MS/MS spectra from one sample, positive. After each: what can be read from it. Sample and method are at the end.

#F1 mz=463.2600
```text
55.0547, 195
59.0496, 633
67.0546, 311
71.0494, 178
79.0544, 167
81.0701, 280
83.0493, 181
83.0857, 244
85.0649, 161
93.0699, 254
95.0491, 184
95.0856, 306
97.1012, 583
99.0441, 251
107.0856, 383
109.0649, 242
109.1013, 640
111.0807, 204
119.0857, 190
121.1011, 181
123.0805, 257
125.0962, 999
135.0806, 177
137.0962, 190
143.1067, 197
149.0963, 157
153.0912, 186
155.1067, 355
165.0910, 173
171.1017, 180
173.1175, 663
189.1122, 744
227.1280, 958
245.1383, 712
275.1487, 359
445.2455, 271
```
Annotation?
By mass alone: 119.0857 C9H11+, 109.1013 C8H13+, 107.0856 C8H11+, 97.1012 C7H13+, 95.0856 C7H11+, 93.0699 C7H9+, 83.0857 C6H11+, 81.0701 C6H9+, 79.0544 C6H7+, 67.0546 C5H7+, 59.0496 C3H7O+, 55.0547 C4H7+. No formula scored well. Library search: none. RT 172 s.

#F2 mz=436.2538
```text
55.0547, 120 <C4H7+>
57.0340, 45 <C3H5O+>
67.0546, 51 <C5H7+>
69.0702, 71 <C5H9+>
79.0544, 35
81.0700, 30
83.0857, 487 <C6H11+>
93.0700, 49 <C7H9+>
95.0855, 32
97.1012, 309 <C7H13+>
107.0856, 101 <C8H11+>
111.0805, 281 <C7H11O+>
125.0962, 578
126.0996, 36
129.0909, 67 <C7H13O2+>
135.0805, 55
139.0754, 91 <C8H11O2+>
143.1068, 41 <C8H15O2+>
153.0910, 52 <C9H13O2+>
157.0861, 371 <C8H13O3+>
171.1016, 196 <C9H15O3+>
175.0966, 382 <C8H15O4+>
189.1122, 489 <C9H17O4+>
190.1156, 51
213.1122, 721 <C11H17O4+>
214.1157, 75
227.1280, 858 <C12H19O4+>
228.1313, 111
231.1228, 946 <C11H19O5+>
232.1263, 108
245.1383, 999 <C12H21O5+ loss of C8H17NO4>
246.1418, 134
383.2065, 182 <C20H31O7+ loss of 2 H2O + NH3>
384.2094, 41
401.2170, 524 <C20H33O8+ loss of H2O + NH3>
402.2201, 125
```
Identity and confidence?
Tentative composition C20H38NO9+. RT 171 s.

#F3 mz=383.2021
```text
55.0547, 350 <C4H7+>
67.0546, 365 <C5H7+>
71.0494, 326 <C4H7O+>
79.0545, 273 <C6H7+>
81.0701, 439 <C6H9+>
83.0857, 928 <C6H11+>
93.0699, 528 <C7H9+>
95.0492, 300 <C6H7O+>
95.0856, 533 <C7H11+>
97.0649, 268 <C6H9O+>
97.1012, 559 <C7H13+>
99.0441, 772 <C5H7O2+>
107.0855, 566 <C8H11+>
109.0649, 335 <C7H9O+>
109.1012, 311 <C8H13+>
111.0805, 671 <C7H11O+>
119.0856, 303 <C9H11+>
121.1011, 269
123.0805, 472
125.0961, 999
127.0754, 771 <C7H11O2+>
135.0804, 394
139.0754, 386 <C8H11O2+>
149.0962, 349 <C10H13O+>
151.1118, 247 <C10H15O+>
153.0910, 333 <C9H13O2+>
157.0855, 347 <C8H13O3+>
167.1068, 246 <C10H15O2+>
175.0970, 670 <C8H15O4+>
189.1123, 601 <C9H17O4+ loss of C9H15NaO3>
209.1173, 594 <C12H17O3+ loss of C6H15NaO4>
213.1120, 621 <C11H17O4+ loss of C7H15NaO3>
227.1277, 625 <C12H19O4+ loss of C6H13NaO3>
267.1587, 559 <C15H23O4+ loss of C3H9NaO3>
349.2018, 243
383.2030, 924 <precursor>
```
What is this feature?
Tentative composition C18H32NaO7+. This ion alone may not settle the call. RT 172 s.

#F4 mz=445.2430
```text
55.0547, 172 <C4H7+>
59.0496, 398 <C3H7O+>
67.0546, 259 <C5H7+>
71.0494, 193 <C4H7O+>
81.0700, 226 <C6H9+>
83.0493, 147 <C5H7O+>
83.0856, 202 <C6H11+>
85.0649, 252 <C5H9O+>
93.0699, 215 <C7H9+>
95.0493, 142 <C6H7O+>
95.0855, 256 <C7H11+>
97.1012, 486 <C7H13+>
99.0441, 378 <C5H7O2+>
107.0856, 444 <C8H11+>
109.0649, 196 <C7H9O+>
109.1012, 538 <C8H13+>
111.0804, 138 <C7H11O+>
119.0856, 180 <C9H11+>
121.1012, 161
123.0805, 248
125.0961, 999
127.0754, 155 <C7H11O2+>
127.1117, 140 <C8H15O+>
133.1012, 140 <C10H13+>
135.0805, 171
137.0961, 171 <C9H13O+>
143.1067, 370 <C8H15O2+>
153.0911, 206 <C9H13O2+>
155.1066, 249 <C9H15O2+>
163.1118, 155 <C11H15O+>
165.0910, 145 <C10H13O2+>
173.1176, 299 <C9H17O3+>
183.1017, 182 <C10H15O3+>
189.1123, 351 <C9H17O4+>
211.1326, 147 <C12H19O3+>
227.1278, 364 <C12H19O4+>
```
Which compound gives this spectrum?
Tentative composition C22H37O9+. RT 171 s.

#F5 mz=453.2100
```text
67.0544, 10 <C5H7+>
81.0701, 17 <C6H9+>
83.0856, 11 <C6H11+>
93.0699, 14 <C7H9+>
95.0493, 12 <C6H7O+>
95.0855, 19 <C7H11+>
97.0647, 10 <C6H9O+>
97.1013, 19 <C7H13+>
99.0442, 15 <C5H7O2+>
107.0855, 18 <C8H11+>
109.0648, 13 <C7H9O+>
109.1012, 15 <C8H13+>
119.0858, 11 <C9H11+>
121.1012, 14
123.0804, 19
125.0598, 10 <C7H9O2+>
125.0962, 37
126.0550, 15
133.1012, 10 <C10H13+>
135.0806, 11
141.0911, 10 <C8H13O2+>
149.0961, 13 <C10H13O+>
151.0753, 10 <C9H11O2+>
153.0911, 10 <C9H13O2+>
165.0905, 14 <C10H13O2+>
183.1013, 11 <C10H15O3+>
189.1119, 15 <C9H17O4+>
209.0786, 189 <C9H14NaO4+>
210.0819, 18
211.0944, 12 <C9H16NaO4+>
245.1379, 13 <C12H21O5+>
265.1044, 41 <C12H18NaO5+ loss of C9H16O4>
267.1202, 16 <C12H20NaO5+ loss of C9H14O4>
335.1825, 10 <C17H28NaO5+ loss of C4H6O4>
336.1856, 28
453.2090, 999 <precursor>
```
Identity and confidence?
Likely formula C21H34O9 ([M+Na]+, ion C21H34NaO9+). RT 173 s.

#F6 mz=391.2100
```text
67.0546, 44 <C5H7+>
71.0495, 54 <C4H7O+>
81.0701, 86 <C6H9+>
93.0700, 82 <C7H9+>
95.0492, 71 <C6H7O+>
95.0855, 141 <C7H11+>
97.0649, 55 <C6H9O+>
97.1012, 46 <C7H13+>
99.0441, 63 <C5H7O2+>
99.0804, 52 <C6H11O+>
107.0855, 122 <C8H11+>
109.0648, 62 <C7H9O+>
109.1012, 65 <C8H13+>
111.0805, 58 <C7H11O+>
119.0855, 53 <C9H11+>
121.1013, 74
123.0805, 89
125.0961, 126
127.0753, 43 <C7H11O2+>
133.1012, 50 <C10H13+>
135.0805, 69
139.0753, 63 <C8H11O2+>
141.0910, 55 <C8H13O2+>
149.0235, 76 <C8H5O3+>
149.0962, 72 <C10H13O+>
151.0755, 48 <C9H11O2+>
151.1118, 44 <C10H15O+>
153.0912, 88 <C9H13O2+>
155.1067, 50 <C9H15O2+>
163.1118, 57 <C11H15O+>
167.1068, 86 <C10H15O2+>
189.1122, 64 <C9H17O4+>
249.1849, 43 <C16H25O2+ loss of C4H7NaO4>
339.2168, 51 <C19H31O5+ loss of CHNaO>
357.2281, 85
391.2098, 999 <precursor>
```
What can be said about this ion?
Tentative composition C20H32NaO6+. This scan alone may not settle the call. RT 172 s.

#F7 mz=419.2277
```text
55.0547, 230 <C4H7+>
57.0340, 83 <C3H5O+>
67.0546, 138 <C5H7+>
69.0702, 126 <C5H9+>
79.0544, 86 <C6H7+>
81.0700, 104 <C6H9+>
83.0856, 999 <C6H11+>
93.0699, 122 <C7H9+>
95.0855, 119 <C7H11+>
97.1012, 648 <C7H13+>
99.0441, 90 <C5H7O2+>
107.0855, 217 <C8H11+>
111.0805, 524 <C7H11O+>
123.0804, 93
125.0961, 918
129.0910, 97 <C7H13O2+>
135.0804, 100
139.0754, 119 <C8H11O2+>
143.1067, 72 <C8H15O2+>
153.0911, 106 <C9H13O2+>
157.0861, 418 <C8H13O3+>
171.1017, 212 <C9H15O3+>
175.0966, 741 <C8H15O4+>
189.1122, 816 <C9H17O4+>
190.1155, 75
213.1122, 844 <C11H17O4+>
214.1155, 102
227.1280, 986 <C12H19O4+ loss of C8H16O5>
228.1314, 152
231.1227, 849 <C11H19O5+ loss of C9H16O4>
232.1261, 109
245.1383, 880 <C12H21O5+ loss of C8H14O4>
246.1417, 115
383.2061, 195 <C20H31O7+ loss of 2 H2O>
401.2165, 429 <C20H33O8+ loss of H2O>
402.2195, 113
```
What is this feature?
Tentative composition C20H35O9+. RT 171 s.

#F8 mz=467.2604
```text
55.0548, 113 <C4H7+>
67.0546, 201 <C5H7+>
71.0495, 122 <C4H7O+>
79.0544, 111 <C6H7+>
81.0700, 269 <C6H9+>
83.0856, 146 <C6H11+>
85.0649, 145 <C5H9O+>
93.0700, 148 <C7H9+>
95.0492, 112 <C6H7O+>
95.0856, 163 <C7H11+>
97.1012, 336 <C7H13+>
99.0441, 154 <C5H7O2+>
107.0855, 239 <C8H11+>
109.0649, 137 <C7H9O+>
109.1013, 152 <C8H13+>
111.0805, 117 <C7H11O+>
123.0805, 162
125.0962, 550
133.1012, 236 <C10H13+>
135.0805, 130
151.1117, 193 <C10H15O+>
153.0912, 114 <C9H13O2+>
165.0906, 103 <C10H13O2+>
171.1023, 110 <C9H15O3+>
189.1122, 463 <C9H17O4+>
227.1279, 548 <C12H19O4+>
228.1313, 108
243.1585, 101 <C13H23O4+>
245.1382, 481 <C12H21O5+>
251.1254, 999 <C12H20NaO4+>
252.1289, 113
265.1407, 135 <C13H22NaO4+>
293.1359, 170 <C14H22NaO5+ loss of C9H18O3>
413.2549, 136 <C22H37O7+ loss of CH3NaO>
431.2656, 297 <C22H39O8+ loss of CHNa>
467.2608, 403 <precursor>
```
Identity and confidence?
Tentative composition C23H40NaO8+. The call may need more than this one scan. RT 171 s.

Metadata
Sample origin: Homo sapiens
Mass spectrometer: Q Exactive
Study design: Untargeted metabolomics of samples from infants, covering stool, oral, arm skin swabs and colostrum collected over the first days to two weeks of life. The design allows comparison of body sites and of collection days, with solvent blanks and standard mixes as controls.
Run details: material: oral cavity swab; extract: ethanol-water (9:1); method: C18 reverse phase, positive ESI, Q Exactive; time: day 4
